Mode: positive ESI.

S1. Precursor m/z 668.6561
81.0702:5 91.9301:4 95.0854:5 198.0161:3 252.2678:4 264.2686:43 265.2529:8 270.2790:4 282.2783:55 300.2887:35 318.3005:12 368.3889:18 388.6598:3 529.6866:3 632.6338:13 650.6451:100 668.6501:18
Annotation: Likely the lipid Cer 42:0;O3 (C42H85NO4, [M+H]+). tR 381 s.
Annotated peaks: 81.0702 C6H9+ | 95.0854 C7H11+ | 264.2686 C18H34N+ | 265.2529 C18H33O+ | 270.2790 C17H36NO+ | 282.2783 C18H36NO+ | 300.2887 C18H38NO2+ | 318.3005 C18H40NO3+ | 368.3889 C24H50NO+ | 632.6338 C42H82NO2+ loss of 2 H2O | 650.6451 C42H84NO3+ loss of H2O | 668.6501 C42H86NO4+ precursor

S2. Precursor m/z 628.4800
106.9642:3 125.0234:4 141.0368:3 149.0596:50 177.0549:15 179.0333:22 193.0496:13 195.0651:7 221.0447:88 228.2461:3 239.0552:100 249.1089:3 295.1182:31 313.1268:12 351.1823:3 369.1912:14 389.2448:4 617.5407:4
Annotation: Tentative composition C35H66NO8+. tR 382 s.
Annotated peaks: 125.0234 C6H5O3+ | 149.0596 C9H9O2+ | 177.0549 C10H9O3+ | 179.0333 C9H7O4+ | 193.0496 C10H9O4+ | 195.0651 C10H11O4+ | 221.0447 C11H9O5+ | 239.0552 C11H11O6+ | 295.1182 C15H19O6+

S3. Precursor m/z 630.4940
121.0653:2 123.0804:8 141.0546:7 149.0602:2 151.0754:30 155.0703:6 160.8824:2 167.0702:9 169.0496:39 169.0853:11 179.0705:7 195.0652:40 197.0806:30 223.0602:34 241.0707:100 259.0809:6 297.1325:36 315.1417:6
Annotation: Likely formula C35H64O8 ([M+NH4]+, ion C35H68NO8+). tR 384 s.
Annotated peaks: 123.0804 C8H11O+ | 141.0546 C7H9O3+ | 151.0754 C9H11O2+ | 155.0703 C8H11O3+ | 167.0702 C9H11O3+ | 169.0496 C8H9O4+ | 169.0853 C9H13O3+ | 179.0705 C10H11O3+ | 195.0652 C10H11O4+ | 197.0806 C10H13O4+ | 223.0602 C11H11O5+ | 241.0707 C11H13O6+ | 259.0809 C11H15O7+ | 297.1325 C15H21O6+

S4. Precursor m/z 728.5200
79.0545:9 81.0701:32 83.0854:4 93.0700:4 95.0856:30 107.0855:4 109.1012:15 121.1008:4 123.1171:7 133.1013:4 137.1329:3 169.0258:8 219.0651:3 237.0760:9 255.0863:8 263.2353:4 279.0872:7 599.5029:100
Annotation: Likely CCCCCC=CCC=CCCCCCCCC(=O)OCC(COP(=O)(O)OC)OC(=O)CCCCCCCC=CCC=CCCCCC or a close isomer (C40H71O8P, [M+NH4]+). tR 384 s.
Annotated peaks: 79.0545 C6H7+ | 81.0701 C6H9+ | 93.0700 C7H9+ | 95.0856 C7H11+ | 109.1012 C8H13+ | 121.1008 C9H13+ | 123.1171 C9H15+ | 133.1013 C10H13+ | 169.0258 C4H10O5P+ | 237.0760 C12H13O5+ | 599.5029 C39H67O4+
Structure candidates for C40H71O8P [M+NH4]+, most likely first: 73% CCCCCC=CCC=CCCCCCCCC(=O)OCC(COP(=O)(O)OC)OC(=O)CCCCCCCC=CCC=CCCCCC | 3% CCC=CCC=CCC=CCCCCCCCCCC(=O)OC(COC(=O)CCCCCCCC=CCCCCCC)COP(=O)(O)OC | 24% other

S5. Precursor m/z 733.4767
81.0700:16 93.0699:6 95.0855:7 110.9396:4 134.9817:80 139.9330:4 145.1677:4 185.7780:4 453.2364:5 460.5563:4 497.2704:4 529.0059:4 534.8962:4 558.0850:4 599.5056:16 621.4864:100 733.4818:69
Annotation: Tentative composition C40H71NaO8P+. tR 385 s.
Annotated peaks: 81.0700 C6H9+ | 93.0699 C7H9+ | 95.0855 C7H11+ | 134.9817 CH5NaO4P+ | 453.2364 C22H39NaO6P+ | 599.5056 C39H67O4+ | 733.4818 C40H71NaO8P+ precursor

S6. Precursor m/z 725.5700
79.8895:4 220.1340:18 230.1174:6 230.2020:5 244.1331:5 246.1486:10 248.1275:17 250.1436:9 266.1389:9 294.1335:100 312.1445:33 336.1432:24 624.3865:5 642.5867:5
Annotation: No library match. Ranked ion formulas (unconfirmed): C41H77N2O8+ (83% of fragment height). tR 387 s.

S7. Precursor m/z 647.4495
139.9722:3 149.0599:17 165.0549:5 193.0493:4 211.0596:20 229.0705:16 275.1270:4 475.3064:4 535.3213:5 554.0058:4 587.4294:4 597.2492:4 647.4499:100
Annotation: Likely formula C36H64O8 ([M+Na]+, ion C36H64NaO8+). tR 388 s.
Annotated peaks: 149.0599 C9H9O2+ | 165.0549 C9H9O3+ | 193.0493 C10H9O4+ | 211.0596 C10H11O5+ | 229.0705 C10H13O6+ | 275.1270 C16H19O4+ | 587.4294 C34H60NaO6+ loss of C2H4O2 | 647.4499 C36H64NaO8+ precursor

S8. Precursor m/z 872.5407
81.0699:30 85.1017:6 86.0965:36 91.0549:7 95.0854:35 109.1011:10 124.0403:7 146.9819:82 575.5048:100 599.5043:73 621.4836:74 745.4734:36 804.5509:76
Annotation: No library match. No confident formula. Low-mass fragments fit 109.1011 C8H13+, 95.0854 C7H11+, 91.0549 C7H7+, 86.0965 C5H12N+, 85.1017 C6H13+, 81.0699 C6H9+. tR 392 s.

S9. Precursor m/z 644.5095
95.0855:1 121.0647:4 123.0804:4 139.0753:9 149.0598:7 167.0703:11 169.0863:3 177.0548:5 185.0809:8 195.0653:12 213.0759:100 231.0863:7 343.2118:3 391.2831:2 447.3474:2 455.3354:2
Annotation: Likely formula C36H66O8 ([M+NH4]+, ion C36H70NO8+). tR 392 s.
Annotated peaks: 139.0753 C8H11O2+ | 149.0598 C9H9O2+ | 167.0703 C9H11O3+ | 177.0548 C10H9O3+ | 185.0809 C9H13O4+ | 195.0653 C10H11O4+ | 213.0759 C10H13O5+ | 231.0863 C10H15O6+

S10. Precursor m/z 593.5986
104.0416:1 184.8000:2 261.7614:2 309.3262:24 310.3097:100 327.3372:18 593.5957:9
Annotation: Likely CCCCCCCCCCCCCCCCCC(=O)NCCNC(=O)CCCCCCCCCCCCCCCCC or a close isomer (C38H76N2O2, [M+H]+). Likely class: Fatty Acyls. tR 395 s.
Annotated peaks: 309.3262 C20H41N2+ | 310.3097 C20H40NO+ | 327.3372 C20H43N2O+ | 593.5957 C38H77N2O2+ precursor
Structure candidates for C38H76N2O2 [M+H]+, most likely first: 75% CCCCCCCCCCCCCCCCCC(=O)NCCNC(=O)CCCCCCCCCCCCCCCCC | 25% other

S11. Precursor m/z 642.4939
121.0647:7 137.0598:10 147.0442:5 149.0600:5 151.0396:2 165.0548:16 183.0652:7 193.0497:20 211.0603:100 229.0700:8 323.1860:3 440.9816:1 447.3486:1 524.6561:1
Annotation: [M+NH4]+ of C36H64O8; a weak lead is 4,6-bis(tridecoxycarbonyl)cyclohexane-1,3-dicarboxylic acid, CCCCCCCCCCCCCOC(=O)C1CC(C(=O)OCCCCCCCCCCCCC)C(C(=O)O)CC1C(=O)O or something close to it. tR 395 s.
Annotated peaks: 121.0647 C8H9O+ | 137.0598 C8H9O2+ | 147.0442 C9H7O2+ | 149.0600 C9H9O2+ | 165.0548 C9H9O3+ | 183.0652 C9H11O4+ | 193.0497 C10H9O4+ | 211.0603 C10H11O5+ | 229.0700 C10H13O6+

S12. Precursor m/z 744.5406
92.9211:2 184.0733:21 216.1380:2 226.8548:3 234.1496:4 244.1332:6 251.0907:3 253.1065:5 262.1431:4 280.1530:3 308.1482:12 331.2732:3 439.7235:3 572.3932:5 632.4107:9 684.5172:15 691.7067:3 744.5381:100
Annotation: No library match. Ranked ion formulas (unconfirmed): C44H74NO8+ (73% of fragment height). If right, neutral C44H73NO8, [M+H]+. If C44H74NO8+: fragments: 684.5172 C42H70NO6+, 572.3932 C34H54NO6+, 308.1482 C16H22NO5+, 262.1431 C15H20NO3+, 253.1065 C13H17O5+, 251.0907 C13H15O5+, 244.1332 C15H18NO2+, 234.1496 C14H20NO2+, 216.1380 C14H18NO+. Mass differences fit C2H4O2 to 684.5172. tR 396 s.

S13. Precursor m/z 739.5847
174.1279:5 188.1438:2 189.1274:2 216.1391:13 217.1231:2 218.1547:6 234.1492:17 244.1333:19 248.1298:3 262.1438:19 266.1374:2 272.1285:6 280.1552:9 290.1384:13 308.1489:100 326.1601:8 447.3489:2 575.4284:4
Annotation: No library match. Ranked ion formulas (unconfirmed): C42H79N2O8+ (92% of fragment height). Low-mass fragments fit 174.1279 C12H16N+. tR 397 s.

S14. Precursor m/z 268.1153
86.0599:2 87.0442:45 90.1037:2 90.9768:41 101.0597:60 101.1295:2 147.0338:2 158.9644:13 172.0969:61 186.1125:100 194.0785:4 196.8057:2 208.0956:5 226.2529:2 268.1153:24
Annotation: Tentative composition C11H19NNaO5+. This ion alone may not settle the call. tR 397 s.
Annotated peaks: 87.0442 C4H7O2+ | 101.0597 C5H9O2+ | 172.0969 C8H14NO3+ loss of C3H5NaO2 | 186.1125 C9H16NO3+ loss of C2H3NaO2 | 268.1153 C11H19NNaO5+ precursor

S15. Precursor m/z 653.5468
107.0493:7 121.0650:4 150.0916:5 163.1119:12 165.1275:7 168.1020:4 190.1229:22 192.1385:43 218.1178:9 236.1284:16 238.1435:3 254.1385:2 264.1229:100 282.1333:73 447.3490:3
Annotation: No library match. Ranked ion formulas (unconfirmed): C38H73N2O6+ (97% of fragment height). If C38H73N2O6+: fragments: 282.1333 C14H20NO5+, 264.1229 C14H18NO4+, 236.1284 C13H18NO3+, 218.1178 C13H16NO2+, 192.1385 C12H18NO+, 190.1229 C12H16NO+, 168.1020 C9H14NO2+, 165.1275 C11H17O+, 163.1119 C11H15O+, 150.0916 C9H12NO+, 107.0493 C7H7O+. tR 400 s.

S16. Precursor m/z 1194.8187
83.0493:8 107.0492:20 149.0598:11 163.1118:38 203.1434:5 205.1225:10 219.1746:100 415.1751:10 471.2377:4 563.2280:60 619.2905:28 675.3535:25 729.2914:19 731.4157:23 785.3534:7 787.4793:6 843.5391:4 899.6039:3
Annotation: [M+NH4]+ of C73H108O12, probably Antioxidant 1010, CC(C)(C)c1cc(CCC(=O)OCC(COC(=O)CCc2cc(C(C)(C)C)c(O)c(C(C)(C)C)c2)(COC(=O)CCc2cc(C(C)(C)C)c(O)c(C(C)(C)C)c2)COC(=O)CCc2cc(C(C)(C)C)c(O)c(C(C)(C)C)c2)cc(C(C)(C)C)c1O. tR 401 s.
Annotated peaks: 83.0493 C5H7O+ | 107.0492 C7H7O+ hydroxybenzyl | 149.0598 C9H9O2+ | 163.1118 C11H15O+ | 203.1434 C14H19O+ | 205.1225 C13H17O2+ | 219.1746 C15H23O+ | 415.1751 C23H27O7+ | 675.3535 C40H51O9+ | 729.2914 C41H45O12+ | 731.4157 C44H59O9+ | 785.3534 C45H53O12+ | 787.4793 C48H67O9+
Structure candidates for C73H108O12 [M+NH4]+, most likely first: 85% Antioxidant 1010, CC(C)(C)c1cc(CCC(=O)OCC(COC(=O)CCc2cc(C(C)(C)C)c(O)c(C(C)(C)C)c2)(COC(=O)CCc2cc(C(C)(C)C)c(O)c(C(C)(C)C)c2)COC(=O)CCc2cc(C(C)(C)C)c(O)c(C(C)(C)C)c2)cc(C(C)(C)C)c1O | 15% other

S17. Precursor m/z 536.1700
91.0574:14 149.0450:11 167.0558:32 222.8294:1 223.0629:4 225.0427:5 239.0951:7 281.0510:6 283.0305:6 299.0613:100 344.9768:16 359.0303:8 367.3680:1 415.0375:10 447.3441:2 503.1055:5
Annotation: Likely siloxane background ion. tR 405 s.

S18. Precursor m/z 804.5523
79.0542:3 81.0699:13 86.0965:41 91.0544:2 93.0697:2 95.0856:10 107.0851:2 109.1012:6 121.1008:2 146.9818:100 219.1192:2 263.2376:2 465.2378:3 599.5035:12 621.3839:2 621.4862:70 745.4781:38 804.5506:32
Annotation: Tentatively the lipid PC 36:4 (C44H80NO8P, [M+Na]+). tR 406 s.
Annotated peaks: 81.0699 C6H9+ | 86.0965 C5H12N+ | 95.0856 C7H11+ | 109.1012 C8H13+ | 146.9818 C2H5NaO4P+ | 745.4781 C41H71NaO8P+ loss of C3H9N | 804.5506 C44H80NNaO8P+ precursor

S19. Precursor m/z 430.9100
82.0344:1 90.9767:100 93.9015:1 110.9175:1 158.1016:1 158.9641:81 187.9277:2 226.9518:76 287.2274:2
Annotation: Likely inorganic or metal-containing ion. tR 407 s.

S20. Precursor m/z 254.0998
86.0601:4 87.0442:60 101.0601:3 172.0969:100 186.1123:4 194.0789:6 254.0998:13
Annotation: Tentatively 2-[acetyl(2-acetyloxyethyl)amino]ethyl acetate, CC(=O)OCCN(CCOC(C)=O)C(C)=O (C10H17NO5, [M+Na]+). Likely class: Carboxylic acids and derivatives. tR 409 s.
Annotated peaks: 87.0442 C4H7O2+ | 172.0969 C8H14NO3+ loss of C2H3NaO2 | 194.0789 C8H13NNaO3+ loss of C2H4O2 | 254.0998 C10H17NNaO5+ precursor
Structure candidates for C10H17NO5 [M+Na]+, most likely first: 65% 2-[acetyl(2-acetyloxyethyl)amino]ethyl acetate, CC(=O)OCCN(CCOC(C)=O)C(C)=O | 35% other

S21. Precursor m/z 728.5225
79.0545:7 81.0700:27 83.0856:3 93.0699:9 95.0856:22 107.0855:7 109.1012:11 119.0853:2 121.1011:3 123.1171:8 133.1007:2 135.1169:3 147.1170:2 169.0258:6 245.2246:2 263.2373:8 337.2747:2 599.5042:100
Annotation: Likely CCCCCC=CCC=CCCCCCCCC(=O)OCC(COP(=O)(O)OC)OC(=O)CCCCCCCC=CCC=CCCCCC or a close isomer (C40H71O8P, [M+NH4]+). tR 409 s.
Annotated peaks: 79.0545 C6H7+ | 81.0700 C6H9+ | 93.0699 C7H9+ | 95.0856 C7H11+ | 107.0855 C8H11+ | 109.1012 C8H13+ | 123.1171 C9H15+ | 169.0258 C4H10O5P+ | 263.2373 C18H31O+ | 599.5042 C39H67O4+
Structure candidates for C40H71O8P [M+NH4]+, most likely first: 74% CCCCCC=CCC=CCCCCCCCC(=O)OCC(COP(=O)(O)OC)OC(=O)CCCCCCCC=CCC=CCCCCC | 3% CCC=CCC=CCC=CCCCCCCCCCC(=O)OC(COC(=O)CCCCCCCC=CCCCCCC)COP(=O)(O)OC | 23% other

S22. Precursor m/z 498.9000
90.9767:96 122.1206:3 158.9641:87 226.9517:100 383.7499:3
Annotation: Probably not a sample metabolite as such: salt cluster ion, C7H3O10F6Na6+. tR 410 s.

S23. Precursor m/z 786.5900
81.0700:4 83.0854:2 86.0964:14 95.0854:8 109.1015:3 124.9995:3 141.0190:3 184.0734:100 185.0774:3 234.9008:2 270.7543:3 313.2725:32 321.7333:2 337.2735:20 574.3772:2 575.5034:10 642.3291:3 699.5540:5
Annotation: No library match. No confident formula. Low-mass fragments fit 95.0854 C7H11+, 86.0964 C5H12N+. tR 413 s.

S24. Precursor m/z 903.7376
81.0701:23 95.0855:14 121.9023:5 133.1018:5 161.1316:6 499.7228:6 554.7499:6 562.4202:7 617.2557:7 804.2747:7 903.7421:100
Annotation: Likely formula C57H100O6 ([M+Na]+, ion C57H100NaO6+). Likely class: Glycerolipids. A better scan would help confirm this. tR 417 s.
Annotated peaks: 81.0701 C6H9+ | 95.0855 C7H11+ | 133.1018 C10H13+ | 161.1316 C12H17+ | 903.7421 C57H100NaO6+ precursor

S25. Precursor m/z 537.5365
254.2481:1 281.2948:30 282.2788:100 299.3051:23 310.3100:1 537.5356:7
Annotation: Likely N-[2-(hexadecanoylamino)ethyl]hexadecanamide, CCCCCCCCCCCCCCCC(=O)NCCNC(=O)CCCCCCCCCCCCCCC or a close isomer (C34H68N2O2, [M+H]+). tR 417 s.
Annotated peaks: 281.2948 C18H37N2+ | 282.2788 C18H36NO+ | 299.3051 C18H39N2O+ | 537.5356 C34H69N2O2+ precursor
Structure candidates for C34H68N2O2 [M+H]+, most likely first: 73% N-[2-(hexadecanoylamino)ethyl]hexadecanamide, CCCCCCCCCCCCCCCC(=O)NCCNC(=O)CCCCCCCCCCCCCCC | 4% 2-hexyl-N-[2-(2-hexyldecanoylamino)ethyl]decanamide, CCCCCCCCC(CCCCCC)C(=O)NCCNC(=O)C(CCCCCC)CCCCCCCC | 23% other

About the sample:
Organism or sample type: Zea mays, Bacillus subtilis
Instrument: Q-Exactive
Preparation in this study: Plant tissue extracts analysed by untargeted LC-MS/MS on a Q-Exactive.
Material: root
Time: time point T4
Project: Corn Time Laps II
